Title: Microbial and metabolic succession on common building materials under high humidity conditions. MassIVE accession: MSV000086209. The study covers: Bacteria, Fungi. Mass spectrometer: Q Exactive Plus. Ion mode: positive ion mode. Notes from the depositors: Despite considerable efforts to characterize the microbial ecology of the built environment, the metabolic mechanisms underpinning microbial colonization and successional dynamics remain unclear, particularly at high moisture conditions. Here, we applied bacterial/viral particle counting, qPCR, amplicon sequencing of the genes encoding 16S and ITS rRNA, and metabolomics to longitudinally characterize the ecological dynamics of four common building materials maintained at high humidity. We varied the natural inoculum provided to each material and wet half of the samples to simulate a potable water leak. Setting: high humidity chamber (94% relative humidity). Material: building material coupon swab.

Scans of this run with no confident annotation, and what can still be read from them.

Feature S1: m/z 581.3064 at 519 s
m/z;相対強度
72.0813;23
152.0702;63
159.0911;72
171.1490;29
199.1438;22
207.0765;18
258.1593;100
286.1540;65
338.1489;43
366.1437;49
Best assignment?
C30H41N6O6+; most likely C30H40N6O6 as [M+H]+. No structure assigned. Estimated probability 0.71.
Fragment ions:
  366.1437: C20H20N3O4+
  338.1489: C19H20N3O3+
  286.1540: C16H20N3O2+
  258.1593: C15H20N3O+
  207.0765: C10H11N2O3+
  199.1438: C10H19N2O2+
  171.1490: C9H19N2O+
  159.0911: C10H11N2+
  152.0702: C8H10NO2+
  72.0813: C4H10N+

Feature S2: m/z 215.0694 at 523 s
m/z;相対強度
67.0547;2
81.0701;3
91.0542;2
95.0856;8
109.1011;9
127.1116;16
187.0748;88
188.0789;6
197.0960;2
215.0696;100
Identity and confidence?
Tentative composition C13H11O3+. Estimated probability 0.75.
Fragment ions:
  215.0696: precursor
  187.0748: C12H11O2+ (CO lost)

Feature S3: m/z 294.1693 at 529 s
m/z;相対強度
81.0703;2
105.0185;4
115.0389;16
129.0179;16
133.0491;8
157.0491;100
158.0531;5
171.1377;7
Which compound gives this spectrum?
Ranked ion formulas (unconfirmed): C16H24NO4+ (81% of fragment height). Under C16H24NO4+: main product ions: 171.1377 C10H19O2+, 157.0491 C7H9O4+, 133.0491 C5H9O4+, 129.0179 C5H5O4+, 115.0389 C5H7O3+, 105.0185 C3H5O4+. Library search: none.

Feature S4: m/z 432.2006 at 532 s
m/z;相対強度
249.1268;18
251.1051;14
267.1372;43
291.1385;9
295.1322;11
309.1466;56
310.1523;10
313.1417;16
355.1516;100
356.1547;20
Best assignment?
Tentative composition C23H30NO7+. Estimated probability 0.79.
Fragment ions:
  355.1516: C21H23O5+ (C2H7NO2 lost)
  313.1417: C19H21O4+
  309.1466: C20H21O3+
  295.1322: C19H19O3+
  291.1385: C20H19O2+
  267.1372: C18H19O2+
  251.1051: C17H15O2+
  249.1268: C18H17O+

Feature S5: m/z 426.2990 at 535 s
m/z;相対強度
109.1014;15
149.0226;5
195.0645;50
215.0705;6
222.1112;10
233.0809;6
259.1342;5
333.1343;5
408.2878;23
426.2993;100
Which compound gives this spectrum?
C27H40NO3+; most likely C27H39NO3 as [M+H]+. No structure assigned.

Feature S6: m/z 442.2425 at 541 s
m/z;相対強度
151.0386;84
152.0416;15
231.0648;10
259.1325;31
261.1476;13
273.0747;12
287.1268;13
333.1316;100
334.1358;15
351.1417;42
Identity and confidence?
C22H36NO8+; most likely C22H32O8 as [M+NH4]+. No structure assigned. Much of the strong signal is not assigned to this ion.

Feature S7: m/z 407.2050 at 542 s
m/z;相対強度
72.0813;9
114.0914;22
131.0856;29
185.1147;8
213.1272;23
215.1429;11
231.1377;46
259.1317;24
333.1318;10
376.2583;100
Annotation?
C22H31O7+; most likely C22H30O7 as [M+H]+. No structure assigned. Estimated probability 0.73.
Fragment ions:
  333.1318: C18H21O6+ (C4H10O lost)
  259.1317: C16H19O3+
  231.1377: C15H19O2+
  215.1429: C15H19O+
  213.1272: C15H17O+
  131.0856: C10H11+

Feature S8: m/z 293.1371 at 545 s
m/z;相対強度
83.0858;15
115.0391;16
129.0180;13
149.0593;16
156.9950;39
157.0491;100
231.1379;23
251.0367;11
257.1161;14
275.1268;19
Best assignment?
[M+H]+ of C16H20O5; a weak lead is Cladosporin, CC1CCCC(CC2Cc3cc(O)cc(O)c3C(=O)O2)O1 or something close to it. Estimated probability 0.51.
Fragment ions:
  275.1268: C16H19O4+ (H2O lost)
  257.1161: C16H17O3+ (2 H2O lost)
  231.1379: C15H19O2+ (CH2O3 lost)
  157.0491: C7H9O4+
  149.0593: C9H9O2+
  129.0180: C5H5O4+
  115.0391: C5H7O3+
  83.0858: C6H11+
Candidates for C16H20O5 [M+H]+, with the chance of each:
  Cladosporin, CC1CCCC(CC2Cc3cc(O)cc(O)c3C(=O)O2)O1 0.25
  none of these 0.75

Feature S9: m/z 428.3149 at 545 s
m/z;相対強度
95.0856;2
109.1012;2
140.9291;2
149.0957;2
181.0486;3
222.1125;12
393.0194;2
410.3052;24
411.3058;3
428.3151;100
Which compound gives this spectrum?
C27H42NO3+; most likely C27H41NO3 as [M+H]+. No structure assigned. Estimated probability 0.71.
Fragment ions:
  428.3151: precursor
  410.3052: C27H40NO2+ (H2O lost)
  222.1125: C12H16NO3+
  149.0957: C10H13O+
  109.1012: C8H13+
  95.0856: C7H11+
Candidates, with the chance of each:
  Sipeimone, CC1CCC2N(C1)CC1C3CC4C(CC(=O)C5CC(=O)CCC54C)C3CCC1C2(C)O as [M+H]+ 0.29
  CC1CCC2(NC1)OC1CC3C4C(=O)C=C5CC(O)CCC5(C)C4CCC3(C)C1C2C as [M+H]+ 0.06
  Imperialine beta-N-oxide, CC1CCC2C(C)(O)C3CCC4C(CC5C4CC(=O)C4CC(O)CCC45C)C3C[N+]2([O-])C1 as [M+H-H2O]+ 0.04
  none of these 0.61

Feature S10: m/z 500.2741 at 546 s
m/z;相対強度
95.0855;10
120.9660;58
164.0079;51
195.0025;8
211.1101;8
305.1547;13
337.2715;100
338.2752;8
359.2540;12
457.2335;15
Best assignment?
Likely the lipid LPE 18:2 (C23H44NO7P, [M+Na]+). Estimated probability 0.87.
Fragment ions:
  457.2335: C21H39NaO7P+ (C2H5N lost)
  359.2540: C21H36NaO3+
  195.0025: C3H9NaO6P+
  164.0079: C2H8NNaO4P+
  95.0855: C7H11+

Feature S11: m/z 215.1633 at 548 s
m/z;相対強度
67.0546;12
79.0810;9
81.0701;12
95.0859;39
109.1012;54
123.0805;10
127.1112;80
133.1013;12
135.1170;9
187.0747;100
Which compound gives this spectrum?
C12H23O3+; most likely C12H22O3 as [M+H]+. No structure assigned. Estimated probability 0.88.
Fragment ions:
  135.1170: C10H15+ (C2H8O3 lost)
  133.1013: C10H13+ (C2H10O3 lost)
  127.1112: C8H15O+ (C4H8O2 lost)
  109.1012: C8H13+
  95.0859: C7H11+
  81.0701: C6H9+
  67.0546: C5H7+
Candidates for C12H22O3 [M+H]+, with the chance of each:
  CCCCCCCC(=O)OCC=CCO (in silico) 0.13
  5-oxododecanoic Acid, CCCCCCCC(=O)CCCC(=O)O 0.07
  (2,4,4-trimethyloxolan-2-yl)methyl 2-methylpropanoate, CC(C)C(=O)OCC1(C)CC(C)(C)CO1 0.03
  none of these 0.77

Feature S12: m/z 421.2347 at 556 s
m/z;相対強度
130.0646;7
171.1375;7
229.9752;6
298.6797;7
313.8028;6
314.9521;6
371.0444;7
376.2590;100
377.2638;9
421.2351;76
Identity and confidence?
Composition C25H34NaO4+; not identified further. This ion alone may not settle the call. Much of the strong signal is not assigned to this ion.

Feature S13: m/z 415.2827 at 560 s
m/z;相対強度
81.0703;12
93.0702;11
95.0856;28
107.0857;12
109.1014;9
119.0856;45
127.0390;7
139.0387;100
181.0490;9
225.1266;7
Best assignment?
C26H39O4+; most likely C26H38O4 as [M+H]+. No structure assigned. Estimated probability 0.78.
Fragment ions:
  225.1266: C16H17O+
  181.0490: C9H9O4+
  139.0387: C7H7O3+
  127.0390: C6H7O3+
  119.0856: C9H11+
  109.1014: C8H13+
  107.0857: C8H11+
  95.0856: C7H11+
  93.0702: C7H9+
  81.0703: C6H9+
Candidates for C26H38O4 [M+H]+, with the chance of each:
  Chevalone E, Cc1cc(=O)c2c(o1)OC1(C)CCC3C(C)(CCC4C(C)(C)C(O)CCC43C)C1C2 0.04
  Sartorypyrone C, CC1=C(Cc2c(O)cc(C)oc2=O)C2(C)CCC3C(C)(C)C(O)CCC3(C)C2CC1 0.04
  sartorypyrone D, C=C1CCC(O)C(C)(C)C1CCC(C)=CCCC(C)=CCc1c(O)cc(C)oc1=O 0.04
  none of these 0.88

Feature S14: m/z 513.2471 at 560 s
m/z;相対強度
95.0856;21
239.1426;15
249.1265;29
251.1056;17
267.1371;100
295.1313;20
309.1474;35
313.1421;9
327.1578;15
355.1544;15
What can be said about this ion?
Ranked ion formulas (unconfirmed): C29H37O8+ (89% of fragment height). Top candidate: [M+H]+ of C29H36O8. Under C29H37O8+: peaks explained: 355.1544 C21H23O5+, 327.1578 C20H23O4+, 313.1421 C19H21O4+, 309.1474 C20H21O3+, 295.1313 C19H19O3+, 267.1371 C18H19O2+, 251.1056 C17H15O2+, 249.1265 C18H17O+, 239.1426 C17H19O+, 95.0856 C7H11+. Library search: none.

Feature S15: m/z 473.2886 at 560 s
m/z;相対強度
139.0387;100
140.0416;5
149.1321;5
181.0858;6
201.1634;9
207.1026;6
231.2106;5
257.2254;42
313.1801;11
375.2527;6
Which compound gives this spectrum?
C28H41O6+; most likely C28H40O6 as [M+H]+. No structure assigned. Estimated probability 0.88.
Fragment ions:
  375.2527: C23H35O4+ (C5H6O2 lost)
  313.1801: C20H25O3+
  257.2254: C19H29+
  231.2106: C17H27+
  207.1026: C12H15O3+
  201.1634: C15H21+
  181.0858: C10H13O3+
  149.1321: C11H17+
  139.0387: C7H7O3+

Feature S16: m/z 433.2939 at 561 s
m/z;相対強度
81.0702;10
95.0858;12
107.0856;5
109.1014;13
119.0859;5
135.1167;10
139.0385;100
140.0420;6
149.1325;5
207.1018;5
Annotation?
C26H41O5+; most likely C26H40O5 as [M+H]+. No structure assigned. Likely class: Prenol lipids. Estimated probability 0.74.
Fragment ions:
  207.1018: C12H15O3+
  149.1325: C11H17+
  139.0385: C7H7O3+
  135.1167: C10H15+
  119.0859: C9H11+
  109.1014: C8H13+
  107.0856: C8H11+
  95.0858: C7H11+
  81.0702: C6H9+
Candidates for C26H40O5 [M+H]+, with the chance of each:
  Sartorypyrone E, CC(=CCCC(C)=CCc1c(O)cc(C)oc1=O)CCC=C(C)CCC(O)C(C)(C)O 0.23
  none of these 0.77

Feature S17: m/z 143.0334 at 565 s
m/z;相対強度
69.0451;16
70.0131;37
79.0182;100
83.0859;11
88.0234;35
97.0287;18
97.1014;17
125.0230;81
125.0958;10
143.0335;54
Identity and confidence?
C6H7O4+; most likely C6H6O4 as [M+H]+. No structure assigned. Estimated probability 0.76.
Fragment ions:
  143.0335: precursor
  125.0230: C6H5O3+ (H2O lost)
  97.0287: C5H5O2+ (CH2O2 lost)
  79.0182: C5H3O+ (CH2O2 + H2O lost)

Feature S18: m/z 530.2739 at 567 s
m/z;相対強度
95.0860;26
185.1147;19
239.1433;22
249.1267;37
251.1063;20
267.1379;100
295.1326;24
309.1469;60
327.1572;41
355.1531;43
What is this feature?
Small ions: 95.0860 C7H11+. No confident formula. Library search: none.

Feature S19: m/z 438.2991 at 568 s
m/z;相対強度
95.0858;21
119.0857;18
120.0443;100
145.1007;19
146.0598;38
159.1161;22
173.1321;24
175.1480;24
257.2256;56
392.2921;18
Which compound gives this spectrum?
C28H40NO3+; most likely C28H39NO3 as [M+H]+. No structure assigned. Estimated probability 0.83.
Fragment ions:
  392.2921: C27H38NO+ (CH2O2 lost)
  257.2256: C19H29+
  175.1480: C13H19+
  173.1321: C13H17+
  159.1161: C12H15+
  146.0598: C9H8NO+
  145.1007: C11H13+
  120.0443: C7H6NO+
  119.0857: C9H11+
  95.0858: C7H11+

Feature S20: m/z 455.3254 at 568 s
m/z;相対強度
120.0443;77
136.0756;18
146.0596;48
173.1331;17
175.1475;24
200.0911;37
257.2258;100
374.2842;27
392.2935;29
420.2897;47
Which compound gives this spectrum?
Tentative composition C28H43N2O3+. Estimated probability 0.65.
Fragment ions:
  420.2897: C28H38NO2+ (H2O + NH3 lost)
  392.2935: C27H38NO+ (CH5NO2 lost)
  374.2842: C27H36N+ (CH7NO3 lost)
  257.2258: C19H29+
  175.1475: C13H19+
  173.1331: C13H17+
  146.0596: C9H8NO+
  136.0756: C8H10NO+
  120.0443: C7H6NO+

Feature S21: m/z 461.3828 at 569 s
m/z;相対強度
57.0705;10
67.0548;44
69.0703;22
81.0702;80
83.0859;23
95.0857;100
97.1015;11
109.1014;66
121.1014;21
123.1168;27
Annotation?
Tentative composition C26H53O6+. Estimated probability 0.59.
Fragment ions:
  123.1168: C9H15+
  121.1014: C9H13+
  109.1014: C8H13+
  97.1015: C7H13+
  95.0857: C7H11+
  83.0859: C6H11+
  81.0702: C6H9+
  69.0703: C5H9+
  67.0548: C5H7+
  57.0705: C4H9+
Candidates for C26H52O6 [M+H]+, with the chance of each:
  [1,2,2,3,3-pentakis(hydroxymethyl)cycloicosyl]methanol, OCC1(CO)CCCCCCCCCCCCCCCCCC(CO)(CO)C1(CO)CO 0.10
  none of these 0.90

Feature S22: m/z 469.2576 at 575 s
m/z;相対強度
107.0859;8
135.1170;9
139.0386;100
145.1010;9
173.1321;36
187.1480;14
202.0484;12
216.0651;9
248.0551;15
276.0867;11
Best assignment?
Tentative composition C28H37O6+. Estimated probability 0.55.
Fragment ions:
  202.0484: C8H10O6+•
  187.1480: C14H19+
  173.1321: C13H17+
  145.1010: C11H13+
  139.0386: C7H7O3+
  135.1170: C10H15+
  107.0859: C8H11+

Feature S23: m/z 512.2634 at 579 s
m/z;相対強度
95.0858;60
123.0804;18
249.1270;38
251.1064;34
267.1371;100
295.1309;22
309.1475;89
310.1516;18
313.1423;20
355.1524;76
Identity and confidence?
Small ions: 95.0858 C7H11+. No confident formula. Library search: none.

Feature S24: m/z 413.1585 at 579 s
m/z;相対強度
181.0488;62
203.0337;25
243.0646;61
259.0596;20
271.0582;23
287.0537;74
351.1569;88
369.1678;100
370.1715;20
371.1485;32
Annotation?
Mass differences fit C2H2O to 371.1485, CO2 to 369.1678. Ranked ion formulas (unconfirmed): C23H25O7+ (84% of fragment height). Top candidate: [M+H]+ of C23H24O7. Under C23H25O7+: fragments: 371.1485 C21H23O6+, 369.1678 C22H25O5+, 351.1569 C22H23O4+, 287.0537 C15H11O6+, 271.0582 C15H11O5+, 259.0596 C14H11O5+, 243.0646 C14H11O4+, 203.0337 C11H7O4+, 181.0488 C9H9O4+. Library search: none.

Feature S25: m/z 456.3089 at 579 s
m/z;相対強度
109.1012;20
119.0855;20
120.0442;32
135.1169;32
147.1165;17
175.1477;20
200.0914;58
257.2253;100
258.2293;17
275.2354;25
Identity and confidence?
Tentative composition C28H42NO4+. Estimated probability 0.76.
Fragment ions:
  275.2354: C19H31O+
  257.2253: C19H29+
  200.0914: C9H14NO4+
  175.1477: C13H19+
  147.1165: C11H15+
  135.1169: C10H15+
  119.0855: C9H11+
  109.1012: C8H13+

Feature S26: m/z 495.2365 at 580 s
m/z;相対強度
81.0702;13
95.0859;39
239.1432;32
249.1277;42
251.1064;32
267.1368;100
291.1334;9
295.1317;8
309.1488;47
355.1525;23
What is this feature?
Ranked ion formulas (unconfirmed): C29H35O7+ (78% of fragment height); C27H36NaO7+ (86% of fragment height). Under C29H35O7+: peaks explained: 355.1525 C21H23O5+, 309.1488 C20H21O3+, 295.1317 C19H19O3+, 267.1368 C18H19O2+, 251.1064 C17H15O2+, 249.1277 C18H17O+, 239.1432 C17H19O+, 95.0859 C7H11+, 81.0702 C6H9+. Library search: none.

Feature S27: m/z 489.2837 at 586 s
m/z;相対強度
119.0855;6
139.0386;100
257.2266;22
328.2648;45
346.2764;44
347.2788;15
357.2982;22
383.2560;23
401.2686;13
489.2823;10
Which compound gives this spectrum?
Tentative composition C28H41O7+. Estimated probability 0.84.
Fragment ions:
  489.2823: precursor
  401.2686: C25H37O4+ (C3H4O3 lost)
  383.2560: C25H35O3+
  257.2266: C19H29+
  139.0386: C7H7O3+
  119.0855: C9H11+

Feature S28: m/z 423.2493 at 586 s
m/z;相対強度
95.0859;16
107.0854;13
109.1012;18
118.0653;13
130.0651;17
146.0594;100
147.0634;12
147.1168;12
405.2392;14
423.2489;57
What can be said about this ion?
Composition C25H36NaO4+; not identified further. This ion alone may not settle the call.

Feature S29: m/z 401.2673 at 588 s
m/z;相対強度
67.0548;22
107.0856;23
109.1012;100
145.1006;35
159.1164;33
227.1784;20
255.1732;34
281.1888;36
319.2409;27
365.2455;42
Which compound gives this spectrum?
C25H37O4+; most likely C25H36O4 as [M+H]+. No structure assigned. Estimated probability 0.79.
Fragment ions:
  365.2455: C25H33O2+ (2 H2O lost)
  319.2409: C24H31+ (CH6O4 lost)
  281.1888: C20H25O+
  255.1732: C18H23O+
  227.1784: C17H23+
  159.1164: C12H15+
  145.1006: C11H13+
  109.1012: C8H13+
  107.0856: C8H11+
  67.0548: C5H7+
Candidates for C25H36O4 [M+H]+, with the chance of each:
  Ophiobolin A, CC(C)=CC1CC(C)C2(CCC3(C)CC4C(C(=O)CC4(C)O)C(C=O)=CCC32)O1 0.25
  none of these 0.75

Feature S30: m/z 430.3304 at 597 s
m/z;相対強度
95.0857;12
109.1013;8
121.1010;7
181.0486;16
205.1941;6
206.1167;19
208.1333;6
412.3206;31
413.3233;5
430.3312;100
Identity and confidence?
C27H44NO3+; most likely C27H43NO3 as [M+H]+. No structure assigned. Estimated probability 0.76.
Fragment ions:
  430.3312: precursor
  412.3206: C27H42NO2+ (H2O lost)
  208.1333: C12H18NO2+
  206.1167: C12H16NO2+
  205.1941: C15H25+
  121.1010: C9H13+
  109.1013: C8H13+
  95.0857: C7H11+

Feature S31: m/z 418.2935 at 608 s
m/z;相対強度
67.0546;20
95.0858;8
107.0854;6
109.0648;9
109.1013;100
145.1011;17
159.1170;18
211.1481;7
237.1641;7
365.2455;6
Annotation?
[M+NH4]+ of C25H36O4; best candidate, uncertain: Ophiobolin A, CC(C)=CC1CC(C)C2(CCC3(C)CC4C(C(=O)CC4(C)O)C(C=O)=CCC32)O1. Likely class: Prenol lipids. Estimated probability 0.69.
Fragment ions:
  365.2455: C25H33O2+ (2 H2O + NH3 lost)
  211.1481: C16H19+
  159.1170: C12H15+
  145.1011: C11H13+
  109.1013: C8H13+
  109.0648: C7H9O+
  107.0854: C8H11+
  95.0858: C7H11+
  67.0546: C5H7+
Candidates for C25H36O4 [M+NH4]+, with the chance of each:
  Ophiobolin A, CC(C)=CC1CC(C)C2(CCC3(C)CC4C(C(=O)CC4(C)O)C(C=O)=CCC32)O1 0.69
  Bipolarin C, CC(C)=CC1CC(C)C2(CCC3(C)CC4C(C)=CC(=O)C4C(CO)=CC(O)C32)O1 0.03
  none of these 0.28

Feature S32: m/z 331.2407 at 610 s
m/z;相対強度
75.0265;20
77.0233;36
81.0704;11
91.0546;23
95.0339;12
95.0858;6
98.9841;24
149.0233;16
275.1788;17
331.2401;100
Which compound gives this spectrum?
Mass differences fit C4H8 to 275.1788. Small ions: 95.0858 C7H11+, 91.0546 C7H7+, 81.0704 C6H9+, 77.0233 C2H5O3+. No confident formula. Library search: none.

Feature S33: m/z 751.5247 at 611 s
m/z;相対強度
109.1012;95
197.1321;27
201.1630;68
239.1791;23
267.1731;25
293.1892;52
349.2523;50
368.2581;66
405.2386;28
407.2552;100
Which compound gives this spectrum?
Small ions: 109.1012 C8H13+. No confident formula. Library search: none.

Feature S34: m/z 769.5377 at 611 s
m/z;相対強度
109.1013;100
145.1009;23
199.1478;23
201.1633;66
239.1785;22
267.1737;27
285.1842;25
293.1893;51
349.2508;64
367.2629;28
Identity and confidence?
Small ions: 145.1009 C11H13+, 109.1013 C8H13+. No confident formula. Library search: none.
